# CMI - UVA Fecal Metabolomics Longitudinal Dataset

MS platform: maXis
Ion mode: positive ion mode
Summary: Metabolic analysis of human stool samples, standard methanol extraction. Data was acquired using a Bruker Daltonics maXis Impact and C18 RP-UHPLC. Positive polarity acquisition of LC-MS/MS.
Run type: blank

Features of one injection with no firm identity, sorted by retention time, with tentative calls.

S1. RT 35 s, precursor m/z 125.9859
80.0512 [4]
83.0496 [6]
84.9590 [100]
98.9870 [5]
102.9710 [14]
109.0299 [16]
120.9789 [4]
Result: Reads as calcium adduct ion (CaC3H4NO2+). Confidence 0.65.

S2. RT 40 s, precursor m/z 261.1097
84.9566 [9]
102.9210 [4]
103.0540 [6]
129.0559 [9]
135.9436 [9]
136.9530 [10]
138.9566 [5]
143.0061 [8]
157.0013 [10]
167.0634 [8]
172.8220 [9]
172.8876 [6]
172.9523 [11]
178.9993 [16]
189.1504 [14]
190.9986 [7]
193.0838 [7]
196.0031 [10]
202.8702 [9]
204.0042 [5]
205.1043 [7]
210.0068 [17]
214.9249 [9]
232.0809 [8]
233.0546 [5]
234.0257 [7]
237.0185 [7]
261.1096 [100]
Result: Ion formula probably C13H18NaO4+. Another ion of the same compound would help confirm this.

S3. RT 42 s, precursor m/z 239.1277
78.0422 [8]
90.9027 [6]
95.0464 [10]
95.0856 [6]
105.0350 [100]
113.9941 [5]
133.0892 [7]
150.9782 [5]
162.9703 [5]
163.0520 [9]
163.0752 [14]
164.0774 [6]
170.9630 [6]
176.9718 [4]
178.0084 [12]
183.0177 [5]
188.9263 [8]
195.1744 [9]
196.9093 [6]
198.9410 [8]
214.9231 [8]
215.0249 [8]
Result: Ion formula probably C13H19O4+.

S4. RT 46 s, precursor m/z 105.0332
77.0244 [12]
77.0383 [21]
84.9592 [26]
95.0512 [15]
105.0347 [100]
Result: Composition C7H5O+; not identified further.

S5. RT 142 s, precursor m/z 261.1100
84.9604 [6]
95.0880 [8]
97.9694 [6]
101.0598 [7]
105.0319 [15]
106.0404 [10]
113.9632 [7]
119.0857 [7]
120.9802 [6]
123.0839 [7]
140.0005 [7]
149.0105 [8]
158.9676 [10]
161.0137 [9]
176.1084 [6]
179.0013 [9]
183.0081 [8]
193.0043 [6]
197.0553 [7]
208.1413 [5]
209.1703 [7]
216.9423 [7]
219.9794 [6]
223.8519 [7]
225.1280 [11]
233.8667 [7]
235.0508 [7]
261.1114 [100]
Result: Ion formula probably C13H18NaO4+.

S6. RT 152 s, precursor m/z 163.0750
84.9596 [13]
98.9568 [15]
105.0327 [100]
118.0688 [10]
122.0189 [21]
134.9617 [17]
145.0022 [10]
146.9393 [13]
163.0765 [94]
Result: Ion formula probably C10H11O2+. Confidence 0.65.
Annotated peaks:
  105.0327 C7H5O+
  163.0765 C10H11O2+ (precursor)
Candidates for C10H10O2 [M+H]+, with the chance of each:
  1-hexa-1,3,5-triynoxybutan-2-ol, C#CC#CC#COCC(O)CC 0.16
  Benzoylacetone, CC(=O)CC(=O)c1ccccc1 0.08
  1-(7-methoxycyclohepta-1,3,4,6-tetraen-1-yl)ethanone, COC1=CC=C=CC=C1C(C)=O 0.08
  other 0.68

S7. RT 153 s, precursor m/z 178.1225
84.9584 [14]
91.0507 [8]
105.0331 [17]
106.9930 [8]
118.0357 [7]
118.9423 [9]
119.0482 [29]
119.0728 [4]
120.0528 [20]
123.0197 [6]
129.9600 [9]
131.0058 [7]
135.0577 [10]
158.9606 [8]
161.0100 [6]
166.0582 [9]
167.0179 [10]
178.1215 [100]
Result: Likely formula C11H15NO ([M+H]+, ion C11H16NO+).

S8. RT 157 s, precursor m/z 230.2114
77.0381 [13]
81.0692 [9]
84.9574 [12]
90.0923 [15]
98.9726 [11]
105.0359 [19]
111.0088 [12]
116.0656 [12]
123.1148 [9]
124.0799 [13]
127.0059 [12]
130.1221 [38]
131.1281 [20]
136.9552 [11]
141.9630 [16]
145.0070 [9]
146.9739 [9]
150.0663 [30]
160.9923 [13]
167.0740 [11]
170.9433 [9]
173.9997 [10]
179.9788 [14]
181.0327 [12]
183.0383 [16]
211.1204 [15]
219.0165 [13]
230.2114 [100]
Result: Ion formula probably C13H28NO2+. Some main peaks are unassigned, so the spectrum may be mixed.

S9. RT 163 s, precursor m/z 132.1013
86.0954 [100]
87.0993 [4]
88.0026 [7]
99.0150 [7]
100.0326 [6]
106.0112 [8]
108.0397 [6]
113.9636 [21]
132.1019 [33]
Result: Ion formula probably C6H14NO2+. Class: Carboxylic acids and derivatives. Confidence 0.78.
Annotated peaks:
  86.0954 C5H12N+
  132.1019 C6H14NO2+ (precursor)
Candidates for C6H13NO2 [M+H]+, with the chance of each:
  Leucine, CC(C)CC(N)C(=O)O 0.11
  other 0.89

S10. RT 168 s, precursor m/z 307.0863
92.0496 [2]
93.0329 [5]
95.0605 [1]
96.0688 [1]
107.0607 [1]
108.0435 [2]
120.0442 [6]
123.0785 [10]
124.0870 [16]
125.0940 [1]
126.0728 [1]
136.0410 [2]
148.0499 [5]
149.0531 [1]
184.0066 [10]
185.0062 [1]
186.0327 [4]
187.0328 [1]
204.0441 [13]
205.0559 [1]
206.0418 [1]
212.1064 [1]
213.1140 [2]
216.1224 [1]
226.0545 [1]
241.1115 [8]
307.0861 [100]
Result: Likely Cc1cc(C)nc(NS(=O)(=O)c2ccc(NC=O)cc2)n1 (C13H14N4O3S, [M+H]+). Class: Benzene and substituted derivatives. Confidence 0.71.
Annotated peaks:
  92.0496 C6H6N+
  93.0329 C6H5O+
  95.0605 C5H7N2+
  107.0607 C6H7N2+ (*c1nc(C)cc(C)n1)
  108.0435 C6H6NO+
  120.0442 C7H6NO+ (*c1ccc(NC=O)cc1)
  123.0785 C6H9N3+•
  124.0870 C6H10N3+ (*Nc1nc(C)cc(C)n1)
  148.0499 C7H6N3O+
  184.0066 C7H6NO3S+ (*S(=O)(=O)c1ccc(NC=O)cc1)
  186.0327 C6H8N3O2S+ (*S(=O)(=O)Nc1nc(C)cc(C)n1)
  187.0328 C10H7N2S+
  204.0441 C6H10N3O3S+
  213.1140 C12H13N4+
  226.0545 C10H12NO3S+
  307.0861 C13H15N4O3S+ (precursor)
Candidates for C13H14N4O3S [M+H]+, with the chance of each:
  Cc1cc(C)nc(NS(=O)(=O)c2ccc(NC=O)cc2)n1 0.71
  other 0.29

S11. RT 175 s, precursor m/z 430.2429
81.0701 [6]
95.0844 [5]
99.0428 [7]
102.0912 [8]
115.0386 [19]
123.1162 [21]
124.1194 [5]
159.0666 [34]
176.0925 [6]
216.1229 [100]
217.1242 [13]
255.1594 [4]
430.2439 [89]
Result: Likely COC(=O)CCC(=O)OCCN1C(C)(C)CC(OC(=O)CCC(=O)OC)CC1(C)C (C21H35NO8, [M+H]+). Class: Carboxylic acids and derivatives. Confidence 0.76.
Annotated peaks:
  81.0701 C6H9+
  102.0912 C5H12NO+
  115.0386 C5H7O3+ (*C(=O)CCC(=O)OC)
  123.1162 C9H15+
  176.0925 C7H14NO4+
  216.1229 C10H18NO4+
  255.1594 C14H23O4+
  430.2439 C21H36NO8+ (precursor)
Candidates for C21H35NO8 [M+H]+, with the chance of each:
  COC(=O)CCC(=O)OCCN1C(C)(C)CC(OC(=O)CCC(=O)OC)CC1(C)C 0.76
  other 0.24

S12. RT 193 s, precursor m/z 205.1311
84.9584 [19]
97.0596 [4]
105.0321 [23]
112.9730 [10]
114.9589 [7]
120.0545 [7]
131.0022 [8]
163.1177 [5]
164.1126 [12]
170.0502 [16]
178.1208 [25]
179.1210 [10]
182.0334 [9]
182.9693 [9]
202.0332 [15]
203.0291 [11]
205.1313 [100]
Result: Ion formula probably C10H18N2NaO+. Another ion of the same compound would help confirm this.

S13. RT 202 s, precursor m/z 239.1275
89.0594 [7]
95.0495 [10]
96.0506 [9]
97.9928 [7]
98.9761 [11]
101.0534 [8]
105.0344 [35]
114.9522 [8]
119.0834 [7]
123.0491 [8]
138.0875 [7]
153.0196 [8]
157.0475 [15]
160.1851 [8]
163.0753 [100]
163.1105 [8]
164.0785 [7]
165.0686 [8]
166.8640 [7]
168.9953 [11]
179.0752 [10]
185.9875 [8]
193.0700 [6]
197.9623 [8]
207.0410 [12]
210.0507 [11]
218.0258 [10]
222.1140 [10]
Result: Likely formula C13H18O4 ([M+H]+, ion C13H19O4+). Confidence 0.79.
Annotated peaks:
  89.0594 C4H9O2+
  95.0495 C6H7O+
  105.0344 C7H5O+
  163.0753 C10H11O2+

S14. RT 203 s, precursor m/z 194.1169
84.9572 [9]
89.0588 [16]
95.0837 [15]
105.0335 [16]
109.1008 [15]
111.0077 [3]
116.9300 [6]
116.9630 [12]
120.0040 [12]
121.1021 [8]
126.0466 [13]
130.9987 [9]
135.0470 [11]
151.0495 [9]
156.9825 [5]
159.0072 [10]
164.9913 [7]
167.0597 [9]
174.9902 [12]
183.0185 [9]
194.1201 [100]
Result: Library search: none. Tentative formulas, best first: C11H16NO2+ (score 0.14, explains 29%). By mass alone: 121.1021 C9H13+, 109.1008 C8H13+, 89.0588 C4H9O2+. Often a marker: 89.0588 (polyethylene glycol unit); isomers are possible.

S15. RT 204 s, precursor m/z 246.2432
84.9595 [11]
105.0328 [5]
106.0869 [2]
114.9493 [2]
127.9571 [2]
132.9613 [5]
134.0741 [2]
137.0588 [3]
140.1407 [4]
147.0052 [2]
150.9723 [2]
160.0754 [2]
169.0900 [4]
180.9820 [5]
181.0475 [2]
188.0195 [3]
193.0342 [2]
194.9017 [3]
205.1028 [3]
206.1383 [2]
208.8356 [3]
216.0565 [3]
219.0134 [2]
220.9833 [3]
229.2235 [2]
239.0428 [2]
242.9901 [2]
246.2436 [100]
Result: Ion formula probably C14H32NO2+.

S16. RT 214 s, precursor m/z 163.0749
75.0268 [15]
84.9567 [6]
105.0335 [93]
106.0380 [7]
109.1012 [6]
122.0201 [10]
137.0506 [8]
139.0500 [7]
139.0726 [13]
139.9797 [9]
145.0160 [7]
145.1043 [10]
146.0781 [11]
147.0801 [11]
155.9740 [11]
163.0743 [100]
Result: Likely formula C10H10O2 ([M+H]+, ion C10H11O2+). A better scan would help confirm this. Confidence 0.85.
Annotated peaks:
  105.0335 C7H5O+
  163.0743 C10H11O2+ (precursor)
Candidates, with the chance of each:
  CC(C)C(=O)c1ccc(O)c(O)c1 as [M+H-H2O]+ 0.11
  Benzoylacetone, CC(=O)CC(=O)c1ccccc1 as [M+H]+ 0.07
  Allyl benzoate, C=CCOC(=O)c1ccccc1 as [M+H]+ 0.06
  other 0.76

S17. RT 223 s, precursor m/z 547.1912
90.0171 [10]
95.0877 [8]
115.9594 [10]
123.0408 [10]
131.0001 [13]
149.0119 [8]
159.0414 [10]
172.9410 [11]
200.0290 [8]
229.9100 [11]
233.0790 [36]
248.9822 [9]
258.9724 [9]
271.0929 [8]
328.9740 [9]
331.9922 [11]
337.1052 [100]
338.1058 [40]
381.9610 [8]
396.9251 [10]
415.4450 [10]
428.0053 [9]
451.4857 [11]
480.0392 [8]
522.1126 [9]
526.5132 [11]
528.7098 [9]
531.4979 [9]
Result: Ion formula probably C30H31N2O6S+. Confidence 0.57.
Annotated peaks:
  123.0408 C2H7N2O4+
  271.0929 C11H15N2O6+
Candidates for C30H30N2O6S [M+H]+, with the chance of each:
  CCOC(Cc1ccc(OCc2ccc(Sc3ccc(-c4cc(C(=O)NC)no4)cc3)cc2C)cc1)C(=O)O 0.20
  other 0.80

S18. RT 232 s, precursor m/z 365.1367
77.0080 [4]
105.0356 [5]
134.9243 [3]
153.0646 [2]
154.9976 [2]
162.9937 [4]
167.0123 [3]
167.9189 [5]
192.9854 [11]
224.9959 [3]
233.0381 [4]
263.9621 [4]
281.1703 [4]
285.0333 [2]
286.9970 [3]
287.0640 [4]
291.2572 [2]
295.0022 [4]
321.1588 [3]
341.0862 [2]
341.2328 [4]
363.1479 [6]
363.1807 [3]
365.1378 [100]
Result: Ion formula probably C20H22NaO5+. A better scan would help confirm this.

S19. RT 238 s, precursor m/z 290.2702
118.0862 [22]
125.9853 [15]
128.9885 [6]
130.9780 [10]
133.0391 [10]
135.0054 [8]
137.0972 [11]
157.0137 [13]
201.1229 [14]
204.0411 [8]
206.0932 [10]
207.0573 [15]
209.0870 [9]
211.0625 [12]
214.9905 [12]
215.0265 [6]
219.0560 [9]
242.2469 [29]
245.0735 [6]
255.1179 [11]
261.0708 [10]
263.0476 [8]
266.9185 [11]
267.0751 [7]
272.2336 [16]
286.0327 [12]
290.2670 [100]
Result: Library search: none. Formula: undetermined. By mass alone: 118.0862 C5H12NO2+.
